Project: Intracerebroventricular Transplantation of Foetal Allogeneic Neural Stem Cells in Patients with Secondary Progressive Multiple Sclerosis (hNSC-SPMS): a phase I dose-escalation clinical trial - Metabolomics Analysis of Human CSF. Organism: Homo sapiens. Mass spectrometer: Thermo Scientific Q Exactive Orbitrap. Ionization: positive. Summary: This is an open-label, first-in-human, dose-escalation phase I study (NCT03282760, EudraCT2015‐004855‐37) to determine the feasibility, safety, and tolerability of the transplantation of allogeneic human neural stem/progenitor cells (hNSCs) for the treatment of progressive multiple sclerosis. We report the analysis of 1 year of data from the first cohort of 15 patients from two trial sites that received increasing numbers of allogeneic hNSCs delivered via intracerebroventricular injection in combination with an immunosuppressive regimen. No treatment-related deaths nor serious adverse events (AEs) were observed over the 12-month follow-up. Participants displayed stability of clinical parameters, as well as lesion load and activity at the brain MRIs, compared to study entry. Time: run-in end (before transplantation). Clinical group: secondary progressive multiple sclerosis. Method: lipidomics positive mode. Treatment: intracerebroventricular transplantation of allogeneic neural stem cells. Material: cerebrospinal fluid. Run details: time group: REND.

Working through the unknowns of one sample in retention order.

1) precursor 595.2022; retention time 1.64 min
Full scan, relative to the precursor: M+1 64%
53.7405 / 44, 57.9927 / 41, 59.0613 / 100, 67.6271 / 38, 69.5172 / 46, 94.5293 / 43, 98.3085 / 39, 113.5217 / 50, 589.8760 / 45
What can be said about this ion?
Ion formula probably C28H28N8NaO6+. Some main peaks are unassigned, so the spectrum may be mixed.

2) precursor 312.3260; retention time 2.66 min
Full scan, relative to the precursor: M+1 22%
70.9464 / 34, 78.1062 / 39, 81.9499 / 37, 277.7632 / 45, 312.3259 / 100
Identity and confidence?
Ion formula probably C20H42NO+. Some main peaks are unassigned, so the spectrum may be mixed.

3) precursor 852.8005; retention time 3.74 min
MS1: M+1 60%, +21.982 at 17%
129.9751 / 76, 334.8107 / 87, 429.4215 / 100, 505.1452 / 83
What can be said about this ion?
Ion formula probably C53H106NO6+. Some main peaks are unassigned, so the spectrum may be mixed.

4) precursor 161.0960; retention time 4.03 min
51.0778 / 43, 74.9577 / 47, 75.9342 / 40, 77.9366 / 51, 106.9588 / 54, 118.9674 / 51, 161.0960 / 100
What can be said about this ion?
Ion formula probably C11H13O+. May be an in-source fragment. Some main peaks are unassigned, so the spectrum may be mixed. The spectrum may be mixed.

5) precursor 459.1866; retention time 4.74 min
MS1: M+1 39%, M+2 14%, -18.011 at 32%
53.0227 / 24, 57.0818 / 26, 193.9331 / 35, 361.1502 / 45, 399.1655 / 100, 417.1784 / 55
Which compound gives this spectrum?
Precursor loses C2H2O to 417.1784, C2H4O2 to 399.1655. Candidate ion formulas, none certain: C21H31O11+ (score 0.54, explains 60%). The first would be C21H30O11 as [M+H]+. If C21H31O11+: fragments: 417.1784 C19H29O10+, 399.1655 C19H27O9+, 361.1502 C16H25O9+. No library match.
